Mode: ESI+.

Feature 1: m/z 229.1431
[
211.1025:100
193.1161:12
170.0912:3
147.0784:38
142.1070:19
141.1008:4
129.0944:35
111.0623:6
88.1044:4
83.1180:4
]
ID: Ion formula probably C12H21O4+. A better scan would help confirm this. Much of the strong signal is not assigned to this ion. tR 4.3 min.

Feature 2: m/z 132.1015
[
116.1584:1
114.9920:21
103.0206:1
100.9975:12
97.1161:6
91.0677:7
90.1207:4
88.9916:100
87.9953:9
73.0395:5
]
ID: Ion formula probably C6H14NO2+. Much of the strong signal is not assigned to this ion. tR 4.3 min.

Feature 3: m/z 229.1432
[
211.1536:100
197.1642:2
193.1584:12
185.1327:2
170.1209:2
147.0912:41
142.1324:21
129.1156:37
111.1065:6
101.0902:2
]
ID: Ion formula probably C12H21O4+. A better scan would help confirm this. Much of the strong signal is not assigned to this ion. tR 4.3 min.

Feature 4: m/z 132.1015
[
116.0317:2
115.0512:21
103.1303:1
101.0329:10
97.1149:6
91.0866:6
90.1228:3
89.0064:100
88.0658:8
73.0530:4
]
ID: Ion formula probably C6H14NO2+. A better scan would help confirm this. Much of the strong signal is not assigned to this ion. tR 4.3 min.

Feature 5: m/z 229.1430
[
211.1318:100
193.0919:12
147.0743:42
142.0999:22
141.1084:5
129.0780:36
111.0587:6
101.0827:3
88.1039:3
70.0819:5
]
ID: Ion formula probably C12H21O4+. A better scan would help confirm this. (p = 0.83). tR 4.3 min.
Peaks: m/z 211.1318 C12H19O3+ (H2O lost)

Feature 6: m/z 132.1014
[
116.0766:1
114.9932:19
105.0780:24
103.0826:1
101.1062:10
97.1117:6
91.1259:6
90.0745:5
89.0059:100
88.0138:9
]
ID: Ion formula probably C6H14NO2+. Much of the strong signal is not assigned to this ion. tR 4.3 min.

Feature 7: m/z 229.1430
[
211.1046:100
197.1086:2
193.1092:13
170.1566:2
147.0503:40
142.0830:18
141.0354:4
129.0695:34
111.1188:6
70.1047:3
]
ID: Ion formula probably C12H21O4+. A better scan would help confirm this. Much of the strong signal is not assigned to this ion. tR 4.4 min.

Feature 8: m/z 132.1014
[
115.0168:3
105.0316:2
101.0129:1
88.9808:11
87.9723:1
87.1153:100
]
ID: Ion formula probably C6H14NO2+. A better scan would help confirm this. Much of the strong signal is not assigned to this ion. tR 4.4 min.

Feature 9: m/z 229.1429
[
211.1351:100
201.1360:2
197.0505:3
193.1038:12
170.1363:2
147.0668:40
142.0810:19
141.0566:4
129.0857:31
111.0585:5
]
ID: Ion formula probably C12H21O4+. A better scan would help confirm this. Much of the strong signal is not assigned to this ion. tR 4.4 min.

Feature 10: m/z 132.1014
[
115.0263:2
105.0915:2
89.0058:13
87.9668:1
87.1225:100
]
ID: Ion formula probably C6H14NO2+. A better scan would help confirm this. Much of the strong signal is not assigned to this ion. tR 4.4 min.

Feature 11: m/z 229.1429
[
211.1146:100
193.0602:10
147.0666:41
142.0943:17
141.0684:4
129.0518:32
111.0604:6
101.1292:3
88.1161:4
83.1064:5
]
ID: Composition C12H21O4+; not identified further. A better scan would help confirm this. Much of the strong signal is not assigned to this ion. tR 4.4 min.

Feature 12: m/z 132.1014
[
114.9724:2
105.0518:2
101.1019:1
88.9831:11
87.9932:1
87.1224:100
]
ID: Ion formula probably C6H14NO2+. A better scan would help confirm this. Much of the strong signal is not assigned to this ion. tR 4.4 min.

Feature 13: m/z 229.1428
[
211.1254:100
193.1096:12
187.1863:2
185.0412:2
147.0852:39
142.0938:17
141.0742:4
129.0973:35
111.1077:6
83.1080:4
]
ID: Ion formula probably C12H21O4+. A better scan would help confirm this. Much of the strong signal is not assigned to this ion. tR 4.4 min.

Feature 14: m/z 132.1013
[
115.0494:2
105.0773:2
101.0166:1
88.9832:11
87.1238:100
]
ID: Ion formula probably C6H14NO2+. A better scan would help confirm this. Much of the strong signal is not assigned to this ion. tR 4.4 min.

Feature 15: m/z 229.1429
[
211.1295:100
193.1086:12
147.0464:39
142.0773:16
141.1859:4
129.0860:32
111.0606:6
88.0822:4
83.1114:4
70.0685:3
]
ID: Ion formula probably C12H21O4+. A better scan would help confirm this. tR 4.4 min.

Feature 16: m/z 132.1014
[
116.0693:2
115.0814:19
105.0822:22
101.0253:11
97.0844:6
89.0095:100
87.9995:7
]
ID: Ion formula probably C6H14NO2+. Much of the strong signal is not assigned to this ion. tR 4.4 min.

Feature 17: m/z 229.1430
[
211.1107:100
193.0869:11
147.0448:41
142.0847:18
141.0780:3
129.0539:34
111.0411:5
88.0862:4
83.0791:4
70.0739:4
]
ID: Ion formula probably C12H21O4+. A better scan would help confirm this. Much of the strong signal is not assigned to this ion. tR 4.4 min.

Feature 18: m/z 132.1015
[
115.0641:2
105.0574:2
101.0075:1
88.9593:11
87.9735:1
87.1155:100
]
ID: Ion formula probably C6H14NO2+. A better scan would help confirm this. Much of the strong signal is not assigned to this ion. tR 4.4 min.

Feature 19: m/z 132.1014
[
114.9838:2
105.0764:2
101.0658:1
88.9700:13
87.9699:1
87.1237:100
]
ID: Ion formula probably C6H14NO2+. A better scan would help confirm this. Much of the strong signal is not assigned to this ion. tR 4.5 min.

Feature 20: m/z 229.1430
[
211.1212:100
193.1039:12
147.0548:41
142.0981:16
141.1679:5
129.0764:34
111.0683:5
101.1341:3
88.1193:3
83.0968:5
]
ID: Ion formula probably C12H21O4+. A better scan would help confirm this. Much of the strong signal is not assigned to this ion. tR 4.5 min.

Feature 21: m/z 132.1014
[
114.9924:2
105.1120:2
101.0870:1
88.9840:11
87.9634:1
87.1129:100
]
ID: Ion formula probably C6H14NO2+. A better scan would help confirm this. Much of the strong signal is not assigned to this ion. tR 4.5 min.

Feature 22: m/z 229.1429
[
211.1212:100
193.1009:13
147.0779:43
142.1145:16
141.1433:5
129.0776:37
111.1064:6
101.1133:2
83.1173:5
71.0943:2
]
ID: Ion formula probably C12H21O4+. A better scan would help confirm this. Much of the strong signal is not assigned to this ion. tR 4.5 min.

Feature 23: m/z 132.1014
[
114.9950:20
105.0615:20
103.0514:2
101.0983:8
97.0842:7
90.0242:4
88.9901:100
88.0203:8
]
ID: Ion formula probably C6H14NO2+. A better scan would help confirm this. Much of the strong signal is not assigned to this ion. tR 4.5 min.

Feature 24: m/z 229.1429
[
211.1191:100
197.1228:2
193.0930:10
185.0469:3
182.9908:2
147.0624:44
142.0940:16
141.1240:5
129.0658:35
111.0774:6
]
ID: Ion formula probably C12H21O4+. A better scan would help confirm this. Much of the strong signal is not assigned to this ion. tR 4.5 min.

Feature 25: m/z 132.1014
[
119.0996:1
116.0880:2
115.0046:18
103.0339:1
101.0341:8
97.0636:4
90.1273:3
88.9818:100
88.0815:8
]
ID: Ion formula probably C6H14NO2+. Much of the strong signal is not assigned to this ion. tR 4.5 min.

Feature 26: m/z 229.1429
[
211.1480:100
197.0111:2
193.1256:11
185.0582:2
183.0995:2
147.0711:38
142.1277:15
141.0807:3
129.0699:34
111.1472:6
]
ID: Ion formula probably C12H21O4+. A better scan would help confirm this. Much of the strong signal is not assigned to this ion. tR 4.5 min.

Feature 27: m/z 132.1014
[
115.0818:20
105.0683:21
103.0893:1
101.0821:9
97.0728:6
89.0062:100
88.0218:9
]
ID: Ion formula probably C6H14NO2+. Much of the strong signal is not assigned to this ion. tR 4.5 min.

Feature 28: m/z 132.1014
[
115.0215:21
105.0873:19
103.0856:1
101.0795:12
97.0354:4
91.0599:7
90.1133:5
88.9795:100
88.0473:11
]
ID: Ion formula probably C6H14NO2+. A better scan would help confirm this. Much of the strong signal is not assigned to this ion. tR 4.6 min.

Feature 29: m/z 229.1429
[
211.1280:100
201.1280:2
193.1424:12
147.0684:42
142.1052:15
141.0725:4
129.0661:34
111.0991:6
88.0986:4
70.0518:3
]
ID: Ion C12H21O4+, likely [M+H]+ of C12H20O4; structure open. Much of the strong signal is not assigned to this ion. tR 4.6 min.

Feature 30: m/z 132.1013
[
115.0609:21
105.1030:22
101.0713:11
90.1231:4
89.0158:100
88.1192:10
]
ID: Ion formula probably C6H14NO2+. Much of the strong signal is not assigned to this ion. tR 4.6 min.

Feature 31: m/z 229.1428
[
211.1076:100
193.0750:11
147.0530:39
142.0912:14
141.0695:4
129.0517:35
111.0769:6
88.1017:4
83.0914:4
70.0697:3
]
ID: Composition C12H21O4+; not identified further. A better scan would help confirm this. Much of the strong signal is not assigned to this ion. tR 4.6 min.

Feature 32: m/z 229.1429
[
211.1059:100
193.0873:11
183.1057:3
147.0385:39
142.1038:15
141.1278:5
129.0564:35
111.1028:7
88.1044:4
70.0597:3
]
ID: Ion formula probably C12H21O4+. A better scan would help confirm this. Much of the strong signal is not assigned to this ion. tR 4.6 min.

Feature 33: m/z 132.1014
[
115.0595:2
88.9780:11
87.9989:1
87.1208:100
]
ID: Ion formula probably C6H14NO2+. A better scan would help confirm this. Much of the strong signal is not assigned to this ion. tR 4.6 min.

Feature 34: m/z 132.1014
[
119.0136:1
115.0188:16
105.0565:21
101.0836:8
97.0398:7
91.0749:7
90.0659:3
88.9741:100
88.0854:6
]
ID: Ion formula probably C6H14NO2+. Much of the strong signal is not assigned to this ion. tR 4.6 min.

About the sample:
Species: Homo sapiens
Instrument: LTQ Orbitrap Velos (Thermo Scientific)
Preparation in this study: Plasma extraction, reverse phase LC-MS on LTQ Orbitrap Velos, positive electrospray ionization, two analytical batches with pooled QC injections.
Material: maternal plasma
Dataset: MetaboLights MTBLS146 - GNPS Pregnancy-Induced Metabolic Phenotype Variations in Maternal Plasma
Keywords: Homo sapiens
